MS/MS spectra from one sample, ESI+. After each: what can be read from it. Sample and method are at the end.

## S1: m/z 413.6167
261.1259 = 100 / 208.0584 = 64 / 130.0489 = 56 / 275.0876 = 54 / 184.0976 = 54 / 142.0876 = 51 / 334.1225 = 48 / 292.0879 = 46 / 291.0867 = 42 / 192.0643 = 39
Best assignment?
No annotation. Retention 0.7 min.

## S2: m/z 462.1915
177.0329 = 100 / 162.0216 = 32 / 130.0498 = 24 C5H8NO3+ / 179.0493 = 20 / 131.0460 = 13 C4H7N2O3+ / 230.1179 = 10 C14H16NO2+ / 145.0617 = 10 C5H9N2O3+ / 144.0116 = 10 C5H6NO2S+ / 178.0372 = 9 / 243.0424 = 9
What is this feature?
Likely formula C19H31N3O8S ([M+H]+, ion C19H32N3O8S+). A better scan would help confirm this. (p = 0.80). Retention 3.7 min.
Candidates for C19H31N3O8S [M+H]+, with the chance of each: CCCCCC1OC(=O)CC1SCC(NC(=O)CCC(N)C(=O)O)C(=O)NCC(=O)O (in silico): 0.12 | not listed: 0.88

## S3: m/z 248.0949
107.0493 = 100 C7H7O+ (loss of C3H11NO3S) / 79.0553 = 29 C6H7+ (loss of C4H11NO4S) / 135.0438 = 24 C8H7O2+ (loss of C2H11NO2S) / 83.0502 = 15 C5H7O+ (loss of C5H11NO3S) / 111.0437 = 14 C6H7O2+ (loss of C4H11NO2S) / 153.0553 = 13 C8H9O3+ (loss of C2H9NOS) / 125.0595 = 8 C7H9O2+ (loss of C3H9NO2S) / 171.0655 = 7 C8H11O4+ (loss of C2H7NS) / 108.0539 = 7 / 95.0495 = 6 C6H7O+ (loss of C4H11NO3S)
Annotation?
Tentative composition C10H18NO4S+. (p = 0.77). Retention 0.8 min.

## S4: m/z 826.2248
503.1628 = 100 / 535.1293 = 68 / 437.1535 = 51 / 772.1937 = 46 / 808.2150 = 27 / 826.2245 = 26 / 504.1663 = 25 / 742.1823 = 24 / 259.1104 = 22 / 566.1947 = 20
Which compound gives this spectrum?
Precursor loses H2O to 808.2150, 3 H2O to 772.1937. Retention 0.7 min.

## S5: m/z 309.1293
130.0499 = 100 C5H8NO3+ (loss of C6H13NO5) / 208.0603 = 57 C10H10NO4+ (loss of CH11NO4) / 84.0453 = 31 C4H6NO+ / 97.0292 = 30 C5H5O2+ / 114.0553 = 26 C5H8NO2+ (loss of C6H13NO6) / 142.0490 = 24 / 192.0659 = 22 C10H10NO3+ (loss of CH11NO5) / 162.0545 = 18 C9H8NO2+ (loss of C2H13NO6) / 126.0540 = 18 / 273.1082 = 18 C11H17N2O6+ (loss of 2 H2O)
Annotation?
Tentatively NC(=O)CCC(NCC(=O)C(O)C(O)C(O)CO)C(=O)O (C11H20N2O8, [M+H]+). Class: Carboxylic acids and derivatives. (p = 0.56). Retention 0.3 min.
Candidates for C11H20N2O8 [M+H]+, with the chance of each: NC(=O)CCC(NCC(=O)C(O)C(O)C(O)CO)C(=O)O: 0.56 | not listed: 0.44

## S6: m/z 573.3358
573.3367 = 100 precursor / 211.1185 = 21 / 341.1932 = 17 / 324.1673 = 8 / 372.2274 = 7 C21H30N3O3+ / 115.0858 = 6 / 225.1724 = 6 / 185.0921 = 5 C8H13N2O3+ / 233.1521 = 5 C11H17N6+ / 112.0877 = 4 C5H10N3+
Best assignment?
Likely formula C24H44N8O8 ([M+H]+, ion C24H45N8O8+). (p = 0.73). Retention 2.8 min.

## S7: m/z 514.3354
514.3354 = 100 precursor / 175.1200 = 25 C6H15N4O2+ / 86.0973 = 16 C5H12N+ / 271.1733 = 15 C7H23N6O5+ / 227.1361 = 14 C6H19N4O5+ / 199.1808 = 10 C11H23N2O+ / 158.0914 = 8 / 384.2541 = 8 C22H32N4O2+• / 156.1137 = 7 C7H14N3O+ / 288.2047 = 6
Which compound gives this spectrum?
Likely formula C23H43N7O6 ([M+H]+, ion C23H44N7O6+). (p = 0.78). Retention 3.3 min.

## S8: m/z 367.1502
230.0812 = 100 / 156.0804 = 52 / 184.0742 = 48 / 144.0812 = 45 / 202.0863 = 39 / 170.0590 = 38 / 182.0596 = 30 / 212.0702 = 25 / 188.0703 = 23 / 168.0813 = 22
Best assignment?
Small ions: 156.0804 C11H10N+, 144.0812 C10H10N+. Retention 0.5 min.

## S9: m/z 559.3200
559.3201 = 100 precursor / 211.1177 = 28 C8H19O6+ / 341.1919 = 18 C13H29N2O8+ / 426.2820 = 10 / 185.0935 = 9 / 472.2831 = 7 / 225.1726 = 7 / 324.1660 = 6 / 112.0865 = 6 C5H10N3+ / 437.2496 = 5
Annotation?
Likely formula C23H42N8O8 ([M+H]+, ion C23H43N8O8+). (p = 0.73). Retention 2.3 min.

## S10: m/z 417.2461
417.2449 = 100 precursor / 175.1193 = 47 C6H15N4O2+ / 271.1782 = 26 / 129.0179 = 23 C5H5O4+ / 158.0940 = 22 / 86.0965 = 21 C5H12N+ / 197.1293 = 17 C10H17N2O2+ / 116.0704 = 15 C5H10NO2+ / 156.1120 = 11 / 185.0815 = 10
Annotation?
Likely formula C17H32N6O6 ([M+H]+, ion C17H33N6O6+). Class: Polypeptides. (p = 0.89). Retention 0.9 min.

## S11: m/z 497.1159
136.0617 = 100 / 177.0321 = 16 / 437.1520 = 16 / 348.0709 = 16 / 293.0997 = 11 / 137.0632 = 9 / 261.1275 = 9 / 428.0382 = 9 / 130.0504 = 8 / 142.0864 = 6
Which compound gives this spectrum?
Small ions: 142.0864 C7H12NO2+, 130.0504 C5H8NO3+. Retention 0.7 min.

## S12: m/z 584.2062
325.1017 = 100 / 231.0426 = 29 / 454.1438 = 24 C15H28N5O7S2+ (loss of C6H10O3) / 147.0585 = 22 C5H11N2OS+ / 177.0325 = 15 / 149.0746 = 15 C5H13N2OS+ / 326.1026 = 12 / 437.1541 = 11 C16H29N4O6S2+ (loss of C5H9NO4) / 379.1088 = 11 / 566.1960 = 10 C21H36N5O9S2+ (loss of H2O)
What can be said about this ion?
Tentative composition C21H38N5O10S2+. (p = 0.52). Retention 1.7 min.

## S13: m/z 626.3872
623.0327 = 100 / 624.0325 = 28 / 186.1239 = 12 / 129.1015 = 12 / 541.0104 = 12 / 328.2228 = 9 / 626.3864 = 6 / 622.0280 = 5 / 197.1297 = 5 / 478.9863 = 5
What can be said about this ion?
Likely formula C29H51N7O8 ([M+H]+, ion C29H52N7O8+). Much of the strong signal is not assigned to this ion. Retention 3.1 min.

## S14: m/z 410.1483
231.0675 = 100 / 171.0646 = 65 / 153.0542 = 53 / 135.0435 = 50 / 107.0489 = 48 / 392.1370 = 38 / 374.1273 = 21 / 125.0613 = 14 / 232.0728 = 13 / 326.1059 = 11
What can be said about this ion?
Precursor loses H2O to 392.1370, 2 H2O to 374.1273. Retention 0.9 min.

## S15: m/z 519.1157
475.1261 = 100 C19H24N4NaO7S+ (loss of CO2) / 304.0727 = 59 / 476.1298 = 27 / 338.0961 = 22 / 194.0434 = 15 C7H9NNaO4+ / 315.0634 = 13 / 477.1213 = 10 / 305.0738 = 10 / 201.0620 = 9 C6H9N4O4+ / 297.0537 = 9
What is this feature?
Likely formula C20H24N4O9S ([M+Na]+, ion C20H24N4NaO9S+). Class: Carboxylic acids and derivatives. Another ion of the same compound would help confirm this. (p = 0.75). Retention 3.0 min.

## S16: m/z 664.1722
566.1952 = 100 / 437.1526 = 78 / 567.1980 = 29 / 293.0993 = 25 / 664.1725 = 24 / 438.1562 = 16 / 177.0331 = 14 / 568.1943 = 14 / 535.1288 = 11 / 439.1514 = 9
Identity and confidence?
Precursor loses H3PO4 to 566.1952, C5H7NO3 to 535.1288. Retention 0.7 min.

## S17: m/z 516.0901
136.0613 = 100 / 447.0328 = 14 C10H17N4O12P2+ (loss of C4H7N) / 429.0228 = 11 / 502.0708 = 8 / 411.0242 = 7 / 312.0516 = 6 C8H16N3O6P2+ / 137.0639 = 6 / 349.0628 = 6 / 250.0953 = 5 C8H17N3O4P+
Identity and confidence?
Likely formula C14H23N5O12P2 ([M+H]+, ion C14H24N5O12P2+). (p = 0.75). Retention 0.8 min.
Candidates for C14H23N5O12P2 [M+H]+, with the chance of each: CC(O)C(O)COP(=O)(O)OP(=O)(O)OCC1OC(n2cnc3c(N)ncnc32)C(O)C1O: 0.50 | not listed: 0.50

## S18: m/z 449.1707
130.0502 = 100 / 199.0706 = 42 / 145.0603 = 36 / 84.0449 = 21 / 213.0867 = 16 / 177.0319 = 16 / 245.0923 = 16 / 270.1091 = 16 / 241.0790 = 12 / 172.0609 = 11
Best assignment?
Small ions: 130.0502 C5H8NO3+, 84.0449 C4H6NO+. Commonly read as 84.0449 (glutamate or glutamine fragment), though other structures fit. Retention 2.9 min.

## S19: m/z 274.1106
105.0699 = 100 C8H9+ (loss of C4H11NO4S) / 133.0654 = 57 C9H9O+ (loss of C3H11NO3S) / 151.0755 = 31 C9H11O2+ (loss of C3H9NO2S) / 91.0547 = 24 C7H7+ (loss of C5H13NO4S) / 109.0642 = 20 C7H9O+ (loss of C5H11NO3S) / 137.0597 = 15 C8H9O2+ (loss of C4H11NO2S) / 179.0689 = 12 / 79.0538 = 10 C6H7+ (loss of C6H13NO4S) / 161.0602 = 9 C10H9O2+ (loss of C2H11NO2S) / 119.0487 = 9 C8H7O+ (loss of C4H13NO3S)
What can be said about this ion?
Tentative composition C12H20NO4S+. (p = 0.80). Retention 2.6 min.

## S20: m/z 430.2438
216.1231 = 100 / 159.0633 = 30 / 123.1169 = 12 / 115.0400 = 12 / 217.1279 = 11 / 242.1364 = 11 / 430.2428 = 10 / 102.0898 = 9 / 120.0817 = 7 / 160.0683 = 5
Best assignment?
Small ions: 123.1169 C9H15+, 120.0817 C8H10N+. Retention 3.4 min.

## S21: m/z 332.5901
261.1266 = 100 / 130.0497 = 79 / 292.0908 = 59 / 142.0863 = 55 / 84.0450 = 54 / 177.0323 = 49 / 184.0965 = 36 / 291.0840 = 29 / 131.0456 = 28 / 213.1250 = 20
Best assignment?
Small ions: 130.0497 C5H8NO3+, 84.0450 C4H6NO+. Commonly read as 84.0450 (glutamate or glutamine fragment), though other structures fit. Retention 0.7 min.

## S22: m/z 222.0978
165.0640 = 100 C6H7N5O+• / 166.0702 = 14 / 164.0573 = 11 C6H6N5O+ (loss of C3H6O) / 110.0617 = 5 / 95.0475 = 5 / 172.9503 = 5 / 133.0317 = 4
Identity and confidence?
Likely formula C9H11N5O2 ([M+H]+, ion C9H12N5O2+). A better scan would help confirm this. (p = 0.84). Retention 1.5 min.
Candidates, with the chance of each: Isosepiapterin, CCC(=O)C1=Nc2c([nH]c(N)nc2=O)NC1 as [M+H]+: 0.44 | Dihydrobiopterin, CC(O)C(O)C1=Nc2c([nH]c(N)nc2=O)NC1 as [M+H-H2O]+: 0.03 | not listed: 0.53

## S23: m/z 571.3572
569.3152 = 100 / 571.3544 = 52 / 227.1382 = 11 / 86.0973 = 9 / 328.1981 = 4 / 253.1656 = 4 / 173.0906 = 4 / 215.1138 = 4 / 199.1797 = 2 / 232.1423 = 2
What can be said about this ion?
Tentative composition C25H47N8O7+. Much of the strong signal is not assigned to this ion. Retention 3.3 min.

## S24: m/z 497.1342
130.0498 = 100 C5H8NO3+ / 148.0392 = 74 C8H6NO2+ / 275.0707 = 40 / 172.0600 = 40 C7H10NO4+ / 247.0745 = 29 C9H15N2O4S+ / 179.0488 = 20 / 189.0321 = 13 / 162.0221 = 13 C5H8NO3S+ / 229.0656 = 9 / 131.0538 = 8
Best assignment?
Likely formula C20H24N4O9S ([M+H]+, ion C20H25N4O9S+). Class: Carboxylic acids and derivatives. (p = 0.81). Retention 3.0 min.
Candidates for C20H24N4O9S [M+H]+, with the chance of each: CC(=O)NC(CCC(=O)NC(CSC(=O)c1ccccc1NC=O)C(=O)NCC(=O)O)C(=O)O (in silico): 0.10 | not listed: 0.90

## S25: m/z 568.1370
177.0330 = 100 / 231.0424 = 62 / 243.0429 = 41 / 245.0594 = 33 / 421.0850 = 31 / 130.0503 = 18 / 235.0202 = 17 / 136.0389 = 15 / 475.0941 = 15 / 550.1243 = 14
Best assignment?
Small ions: 130.0503 C5H8NO3+. Formula candidates: C20H31N3O12PS+ (100% of fragment height); C21H31ClN3O11S+ (100% of fragment height). Retention 0.6 min.

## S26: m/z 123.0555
80.0505 = 100 C5H6N+ (loss of HNCO) / 123.0554 = 88 precursor / 96.0449 = 31 C5H6NO+ (loss of HCN) / 78.0350 = 30 / 81.0539 = 7 / 111.0317 = 6 / 106.0289 = 4 C6H4NO+ (loss of NH3) / 79.0405 = 4 / 105.0454 = 3
Which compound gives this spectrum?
Likely Nicotinamide, NC(=O)c1cccnc1 (C6H6N2O, [M+H]+). Class: Pyridines and derivatives. A better scan would help confirm this. (p = 0.86). Retention 0.3 min.
Candidates for C6H6N2O [M+H]+, with the chance of each: Nicotinamide, NC(=O)c1cccnc1: 0.86 | not listed: 0.14

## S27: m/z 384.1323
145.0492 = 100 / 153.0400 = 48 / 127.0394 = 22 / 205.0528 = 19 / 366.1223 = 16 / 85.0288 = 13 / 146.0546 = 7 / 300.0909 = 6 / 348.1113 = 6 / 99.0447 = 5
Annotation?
Precursor loses H2O to 366.1223. Small ions: 127.0394 C6H7O3+, 99.0447 C5H7O2+, 85.0288 C4H5O2+. Retention 0.4 min.

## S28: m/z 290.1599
85.0291 = 100 C4H5O2+ / 111.0436 = 73 C6H7O2+ (loss of C7H17NO4) / 101.0601 = 55 C5H9O2+ (loss of C8H15NO4) / 120.0806 = 45 C8H10N+ (loss of C5H14O6) / 290.1589 = 44 precursor / 213.0759 = 30 C10H13O5+ (loss of C3H11NO) / 144.1012 = 29 C7H14NO2+ (loss of C6H10O4) / 129.0554 = 26 C6H9O3+ (loss of C7H15NO3) / 138.0192 = 16 C6H4NO3+ (loss of C7H20O3) / 112.0463 = 15
Annotation?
Probably CAR 6:1;O2, C13H23NO6, as [M+H]+. (p = 0.82). Retention 0.6 min.

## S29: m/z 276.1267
135.0802 = 100 C9H11O+ (loss of C3H11NO3S) / 163.0755 = 44 C10H11O2+ (loss of C2H11NO2S) / 93.0711 = 21 / 107.0492 = 20 C7H7O+ (loss of C5H15NO3S) / 107.0860 = 20 C8H11+ (loss of C4H11NO4S) / 121.0653 = 18 C8H9O+ (loss of C4H13NO3S) / 117.0699 = 17 C9H9+ (loss of C3H13NO4S) / 181.0871 = 14 C10H13O3+ (loss of C2H9NOS) / 91.0544 = 10 C7H7+ (loss of C5H15NO4S) / 79.0562 = 10
Which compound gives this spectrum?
Tentative composition C12H22NO4S+. (p = 0.66). Retention 2.8 min.

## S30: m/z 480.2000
177.0327 = 100 C5H9N2O3S+ / 162.0220 = 38 C5H8NO3S+ / 130.0505 = 23 C5H8NO3+ / 131.0457 = 13 C4H7N2O3+ / 179.0487 = 11 / 137.0954 = 11 / 405.1712 = 11 C17H29N2O7S+ (loss of C2H5NO2) / 231.1077 = 10 C14H17NS+• / 230.1196 = 10 / 231.0426 = 10
Annotation?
Likely formula C19H33N3O9S ([M+H]+, ion C19H34N3O9S+). (p = 0.84). Retention 3.2 min.
Candidates for C19H33N3O9S [M+H]+, with the chance of each: CCCCCC(O)C(CC(=O)O)SCC(NC(=O)CCC(N)C(=O)O)C(=O)NCC(=O)O (in silico): 0.18 | not listed: 0.82

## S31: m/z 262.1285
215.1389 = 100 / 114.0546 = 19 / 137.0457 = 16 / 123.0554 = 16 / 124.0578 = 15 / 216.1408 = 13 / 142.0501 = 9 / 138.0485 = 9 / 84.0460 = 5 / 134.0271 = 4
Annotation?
Tentative composition C11H20NO6+. Much of the strong signal is not assigned to this ion. Retention 0.3 min.

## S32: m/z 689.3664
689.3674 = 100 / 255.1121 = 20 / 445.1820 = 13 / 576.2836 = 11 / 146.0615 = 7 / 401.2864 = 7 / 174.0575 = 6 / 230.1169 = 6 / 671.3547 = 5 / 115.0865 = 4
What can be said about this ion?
Precursor loses H2O to 671.3547. Small ions: 115.0865 C5H11N2O+. Retention 3.8 min.

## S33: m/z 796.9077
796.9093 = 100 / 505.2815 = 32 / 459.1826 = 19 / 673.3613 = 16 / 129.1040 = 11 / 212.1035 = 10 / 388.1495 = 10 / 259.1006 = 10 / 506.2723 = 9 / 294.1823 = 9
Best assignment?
Not annotated. Retention 3.2 min.

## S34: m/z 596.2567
554.2462 = 100 C24H44NO9S2+ (loss of C2H2O) / 462.2674 = 32 / 555.2496 = 23 / 337.2535 = 13 C24H33O+ / 463.2707 = 10 / 556.2469 = 9 / 536.2347 = 9 C24H42NO8S2+ (loss of C2H4O2) / 126.0225 = 6 C2H8NO3S+ / 338.2536 = 5 C16H36NO6+ / 319.2431 = 5 C24H31+
Which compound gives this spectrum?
Likely formula C26H45NO10S2 ([M+H]+, ion C26H46NO10S2+). (p = 0.90). Retention 4.0 min.
Candidates for C26H45NO10S2 [M+H]+, with the chance of each: 3-Sulfocholyltaurine, CC(CCC(=O)NCCS(=O)(=O)O)C1CCC2C3C(O)CC4CC(OS(=O)(=O)O)CCC4(C)C3CC(O)C12C: 0.45 | CC(CCC(=O)NCCS(=O)(=O)O)C1CCC2C3C(OS(=O)(=O)O)CC4CC(O)CCC4(C)C3CC(O)C12C: 0.07 | not listed: 0.48

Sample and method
Sample origin: Mus musculus
Acquired on: impact
Study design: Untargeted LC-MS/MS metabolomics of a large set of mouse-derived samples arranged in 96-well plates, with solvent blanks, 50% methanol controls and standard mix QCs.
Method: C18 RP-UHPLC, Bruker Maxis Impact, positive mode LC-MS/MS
Tags: GNPS, Metabolomics, mus musculus
MassIVE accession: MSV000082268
